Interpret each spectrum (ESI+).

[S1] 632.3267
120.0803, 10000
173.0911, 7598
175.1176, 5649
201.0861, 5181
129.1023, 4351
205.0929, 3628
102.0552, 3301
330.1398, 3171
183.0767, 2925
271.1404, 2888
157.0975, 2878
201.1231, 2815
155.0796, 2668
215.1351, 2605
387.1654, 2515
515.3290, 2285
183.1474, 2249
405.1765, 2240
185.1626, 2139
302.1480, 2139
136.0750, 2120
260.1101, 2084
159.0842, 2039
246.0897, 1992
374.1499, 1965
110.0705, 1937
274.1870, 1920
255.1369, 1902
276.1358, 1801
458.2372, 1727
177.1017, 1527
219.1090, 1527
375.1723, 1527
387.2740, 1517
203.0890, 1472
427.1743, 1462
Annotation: Low-mass fragments fit 120.0803 C8H10N+, 102.0552 C4H8NO2+. Commonly read as 120.0803 (phenylalanine immonium), though other structures fit. RT 4.4 min.

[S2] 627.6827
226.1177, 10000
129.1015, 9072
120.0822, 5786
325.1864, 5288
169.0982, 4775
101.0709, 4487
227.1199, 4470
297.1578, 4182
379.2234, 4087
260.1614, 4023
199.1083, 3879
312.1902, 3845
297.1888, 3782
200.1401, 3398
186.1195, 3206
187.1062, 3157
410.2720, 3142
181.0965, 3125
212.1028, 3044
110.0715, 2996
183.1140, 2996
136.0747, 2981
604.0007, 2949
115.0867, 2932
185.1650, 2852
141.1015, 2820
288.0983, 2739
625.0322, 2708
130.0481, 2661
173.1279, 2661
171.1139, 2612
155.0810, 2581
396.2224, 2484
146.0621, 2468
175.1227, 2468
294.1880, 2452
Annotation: Low-mass fragments fit 115.0867 C5H11N2O+, 101.0709 C4H9N2O+. RT 4.4 min.

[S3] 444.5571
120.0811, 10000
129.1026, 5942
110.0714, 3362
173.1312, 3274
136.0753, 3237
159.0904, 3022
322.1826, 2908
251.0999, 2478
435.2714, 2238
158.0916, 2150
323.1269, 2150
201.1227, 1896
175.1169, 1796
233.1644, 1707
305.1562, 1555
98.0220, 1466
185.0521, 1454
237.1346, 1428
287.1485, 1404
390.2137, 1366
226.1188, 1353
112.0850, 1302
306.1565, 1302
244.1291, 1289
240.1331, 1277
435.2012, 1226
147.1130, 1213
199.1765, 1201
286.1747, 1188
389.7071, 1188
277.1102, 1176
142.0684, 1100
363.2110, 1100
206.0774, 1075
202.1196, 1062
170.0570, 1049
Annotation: Low-mass fragments fit 120.0811 C8H10N+. Commonly read as 120.0811 (phenylalanine immonium), though other structures fit. RT 4.6 min.

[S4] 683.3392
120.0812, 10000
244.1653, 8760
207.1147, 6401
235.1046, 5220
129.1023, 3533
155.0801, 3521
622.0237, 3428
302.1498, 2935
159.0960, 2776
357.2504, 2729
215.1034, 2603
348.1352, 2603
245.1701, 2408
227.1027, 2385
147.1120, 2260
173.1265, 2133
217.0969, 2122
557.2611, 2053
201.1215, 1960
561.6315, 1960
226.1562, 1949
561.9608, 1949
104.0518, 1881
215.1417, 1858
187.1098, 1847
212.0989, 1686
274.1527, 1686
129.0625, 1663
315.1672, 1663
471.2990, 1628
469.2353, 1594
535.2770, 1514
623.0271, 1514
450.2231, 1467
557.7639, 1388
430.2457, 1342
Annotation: Low-mass fragments fit 147.1120 C6H15N2O2+, 120.0812 C8H10N+. Commonly read as 120.0812 (phenylalanine immonium), though other structures fit. RT 4.7 min.

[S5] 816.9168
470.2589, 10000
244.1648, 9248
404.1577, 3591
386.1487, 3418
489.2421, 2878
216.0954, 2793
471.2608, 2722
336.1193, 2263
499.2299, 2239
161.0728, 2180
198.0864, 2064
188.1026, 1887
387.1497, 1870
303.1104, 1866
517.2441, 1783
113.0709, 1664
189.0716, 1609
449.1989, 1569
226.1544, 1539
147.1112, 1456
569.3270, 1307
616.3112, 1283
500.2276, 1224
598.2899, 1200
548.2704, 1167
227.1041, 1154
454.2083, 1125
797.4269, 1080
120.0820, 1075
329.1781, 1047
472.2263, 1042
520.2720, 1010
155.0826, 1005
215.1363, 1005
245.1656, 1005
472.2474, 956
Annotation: Low-mass fragments fit 147.1112 C6H15N2O2+, 113.0709 C5H9N2O+. RT 4.7 min.

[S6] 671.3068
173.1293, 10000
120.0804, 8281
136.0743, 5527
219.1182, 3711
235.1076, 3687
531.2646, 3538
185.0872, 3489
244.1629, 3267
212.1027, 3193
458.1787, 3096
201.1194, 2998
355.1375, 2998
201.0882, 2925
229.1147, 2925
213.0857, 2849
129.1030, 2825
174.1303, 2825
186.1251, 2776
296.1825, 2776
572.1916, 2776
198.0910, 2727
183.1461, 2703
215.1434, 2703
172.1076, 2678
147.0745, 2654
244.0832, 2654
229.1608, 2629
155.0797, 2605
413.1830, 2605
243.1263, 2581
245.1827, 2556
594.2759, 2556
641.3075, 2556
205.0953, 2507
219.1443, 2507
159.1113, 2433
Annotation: Low-mass fragments fit 120.0804 C8H10N+. Commonly read as 120.0804 (phenylalanine immonium), though other structures fit. RT 4.8 min.

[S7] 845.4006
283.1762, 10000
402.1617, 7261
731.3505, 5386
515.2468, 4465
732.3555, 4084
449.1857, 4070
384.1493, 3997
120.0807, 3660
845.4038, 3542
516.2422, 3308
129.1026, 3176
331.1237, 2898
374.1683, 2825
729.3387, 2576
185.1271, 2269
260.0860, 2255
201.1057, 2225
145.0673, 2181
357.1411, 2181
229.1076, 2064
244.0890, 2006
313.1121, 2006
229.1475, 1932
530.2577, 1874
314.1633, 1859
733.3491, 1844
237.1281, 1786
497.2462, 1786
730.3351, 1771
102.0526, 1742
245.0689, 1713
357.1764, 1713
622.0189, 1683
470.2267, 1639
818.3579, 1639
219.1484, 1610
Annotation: Low-mass fragments fit 120.0807 C8H10N+. Commonly read as 120.0807 (phenylalanine immonium), though other structures fit. RT 4.8 min.

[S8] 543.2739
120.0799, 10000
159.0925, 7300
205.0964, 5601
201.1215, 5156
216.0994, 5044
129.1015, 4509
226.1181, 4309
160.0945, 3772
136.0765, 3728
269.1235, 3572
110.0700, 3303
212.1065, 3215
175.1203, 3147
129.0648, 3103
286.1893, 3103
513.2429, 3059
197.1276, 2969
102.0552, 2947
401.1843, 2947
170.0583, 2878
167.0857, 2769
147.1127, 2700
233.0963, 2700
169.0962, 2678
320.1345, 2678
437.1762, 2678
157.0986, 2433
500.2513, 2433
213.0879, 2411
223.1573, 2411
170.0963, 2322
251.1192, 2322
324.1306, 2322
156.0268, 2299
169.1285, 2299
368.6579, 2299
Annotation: Low-mass fragments fit 170.0963 C12H12N+, 136.0765 C8H10NO+, 102.0552 C4H8NO2+. Commonly read as 136.0765 (tyrosine immonium), though other structures fit. RT 4.9 min.

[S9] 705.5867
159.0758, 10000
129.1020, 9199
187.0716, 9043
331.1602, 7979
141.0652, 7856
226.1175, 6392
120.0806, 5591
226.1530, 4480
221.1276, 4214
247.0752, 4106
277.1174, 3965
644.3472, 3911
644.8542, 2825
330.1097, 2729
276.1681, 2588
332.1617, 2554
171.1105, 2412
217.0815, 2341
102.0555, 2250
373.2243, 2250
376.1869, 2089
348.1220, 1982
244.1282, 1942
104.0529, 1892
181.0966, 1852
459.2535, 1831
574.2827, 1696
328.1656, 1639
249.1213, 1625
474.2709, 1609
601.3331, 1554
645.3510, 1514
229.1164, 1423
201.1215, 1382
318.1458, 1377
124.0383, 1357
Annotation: Low-mass fragments fit 141.0652 C6H9N2O2+, 120.0806 C8H10N+, 102.0555 C4H8NO2+. Commonly read as 120.0806 (phenylalanine immonium), though other structures fit. RT 5.0 min.

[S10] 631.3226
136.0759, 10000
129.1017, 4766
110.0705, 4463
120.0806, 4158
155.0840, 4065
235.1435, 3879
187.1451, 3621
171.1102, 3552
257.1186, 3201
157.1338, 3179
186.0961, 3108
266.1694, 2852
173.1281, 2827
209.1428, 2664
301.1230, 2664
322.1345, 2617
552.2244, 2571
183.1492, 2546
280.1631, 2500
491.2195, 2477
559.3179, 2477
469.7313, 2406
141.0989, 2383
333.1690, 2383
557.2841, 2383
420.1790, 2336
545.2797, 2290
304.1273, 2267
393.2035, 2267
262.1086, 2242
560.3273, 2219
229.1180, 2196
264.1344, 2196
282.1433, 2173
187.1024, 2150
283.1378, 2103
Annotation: Low-mass fragments fit 157.1338 C8H17N2O+, 120.0806 C8H10N+. Commonly read as 120.0806 (phenylalanine immonium), though other structures fit. RT 5.3 min.

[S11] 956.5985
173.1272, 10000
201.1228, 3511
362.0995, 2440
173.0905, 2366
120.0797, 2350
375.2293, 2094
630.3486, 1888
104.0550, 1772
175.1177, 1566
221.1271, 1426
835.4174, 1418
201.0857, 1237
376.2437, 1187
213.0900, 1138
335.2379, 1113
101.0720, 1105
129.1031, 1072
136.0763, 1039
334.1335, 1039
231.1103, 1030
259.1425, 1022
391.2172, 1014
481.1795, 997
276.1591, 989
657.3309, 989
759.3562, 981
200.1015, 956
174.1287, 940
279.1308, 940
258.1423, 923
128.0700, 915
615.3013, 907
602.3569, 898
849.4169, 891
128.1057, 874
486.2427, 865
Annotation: Low-mass fragments fit 136.0763 C8H10NO+, 101.0720 C4H9N2O+. RT 5.4 min.

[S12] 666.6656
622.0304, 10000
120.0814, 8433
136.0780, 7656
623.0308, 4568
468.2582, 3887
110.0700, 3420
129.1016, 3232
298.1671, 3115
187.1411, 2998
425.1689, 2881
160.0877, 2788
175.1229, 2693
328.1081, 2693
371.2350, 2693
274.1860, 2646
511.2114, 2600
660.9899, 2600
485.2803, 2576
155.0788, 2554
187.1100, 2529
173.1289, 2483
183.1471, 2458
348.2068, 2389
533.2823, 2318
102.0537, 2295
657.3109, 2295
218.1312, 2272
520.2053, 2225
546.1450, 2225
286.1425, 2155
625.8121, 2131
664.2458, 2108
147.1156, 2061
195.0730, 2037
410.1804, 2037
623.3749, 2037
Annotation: Low-mass fragments fit 120.0814 C8H10N+, 102.0537 C4H8NO2+. Commonly read as 120.0814 (phenylalanine immonium), though other structures fit. RT 5.5 min.

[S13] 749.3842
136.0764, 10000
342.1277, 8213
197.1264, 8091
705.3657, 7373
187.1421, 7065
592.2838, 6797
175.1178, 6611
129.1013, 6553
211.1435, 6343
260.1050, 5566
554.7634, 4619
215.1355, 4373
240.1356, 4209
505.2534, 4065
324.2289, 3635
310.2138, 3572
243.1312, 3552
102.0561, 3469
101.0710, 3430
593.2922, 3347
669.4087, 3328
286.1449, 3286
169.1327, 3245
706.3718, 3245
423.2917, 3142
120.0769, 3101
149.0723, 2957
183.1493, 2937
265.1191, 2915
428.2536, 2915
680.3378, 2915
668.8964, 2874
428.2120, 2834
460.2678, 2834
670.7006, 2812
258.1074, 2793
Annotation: Low-mass fragments fit 136.0764 C8H10NO+, 101.0710 C4H9N2O+. Commonly read as 136.0764 (tyrosine immonium), though other structures fit. RT 5.6 min.

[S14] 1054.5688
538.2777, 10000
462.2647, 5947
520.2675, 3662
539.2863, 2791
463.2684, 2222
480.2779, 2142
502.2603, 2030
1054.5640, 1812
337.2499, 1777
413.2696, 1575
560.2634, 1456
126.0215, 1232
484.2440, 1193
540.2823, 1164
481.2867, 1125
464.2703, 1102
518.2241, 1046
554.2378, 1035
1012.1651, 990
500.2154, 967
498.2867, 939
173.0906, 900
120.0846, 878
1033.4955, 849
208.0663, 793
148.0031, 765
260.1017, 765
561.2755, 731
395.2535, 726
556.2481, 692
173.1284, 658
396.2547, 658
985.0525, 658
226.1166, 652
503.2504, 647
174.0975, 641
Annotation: Composition C52H90N2NaO14S2+; not identified further. What was isolated is the M+1 isotope of that ion. RT 5.8 min.

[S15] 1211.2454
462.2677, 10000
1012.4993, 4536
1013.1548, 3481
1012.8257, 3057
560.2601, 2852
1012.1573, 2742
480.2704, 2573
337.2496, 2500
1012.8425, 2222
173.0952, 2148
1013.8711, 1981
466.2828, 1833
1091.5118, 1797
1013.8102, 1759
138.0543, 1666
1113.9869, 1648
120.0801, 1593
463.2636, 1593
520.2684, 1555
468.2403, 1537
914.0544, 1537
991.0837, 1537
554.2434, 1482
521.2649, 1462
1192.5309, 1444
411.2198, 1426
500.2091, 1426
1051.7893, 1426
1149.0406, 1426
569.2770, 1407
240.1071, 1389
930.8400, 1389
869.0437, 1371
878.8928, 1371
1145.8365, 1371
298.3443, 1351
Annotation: Low-mass fragments fit 120.0801 C8H10N+. Commonly read as 120.0801 (phenylalanine immonium), though other structures fit. RT 5.8 min.

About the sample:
Organism: Mus musculus
Acquired on: maXis
Preparation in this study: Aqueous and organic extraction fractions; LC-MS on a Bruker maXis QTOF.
Extract: aqueous
Study: Mouse dataset
Accession: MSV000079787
